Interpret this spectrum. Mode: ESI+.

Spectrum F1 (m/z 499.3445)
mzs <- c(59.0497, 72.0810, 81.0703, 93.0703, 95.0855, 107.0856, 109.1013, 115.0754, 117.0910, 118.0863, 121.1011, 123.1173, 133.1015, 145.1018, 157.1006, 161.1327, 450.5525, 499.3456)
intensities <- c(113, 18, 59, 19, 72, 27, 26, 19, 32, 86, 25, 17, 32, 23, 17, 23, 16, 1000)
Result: By mass alone: 133.1015 C10H13+, 121.1011 C9H13+, 118.0863 C5H12NO2+, 109.1013 C8H13+, 107.0856 C8H11+, 95.0855 C7H11+, 81.0703 C6H9+, 59.0497 C3H7O+. RT = 4.2 min

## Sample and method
Sample origin: Mus musculus
Mass spectrometer: QExactive
Strain: DBA/2J
Time: 1 week
Material: feces
Data set: Mouse Paroxetine administration
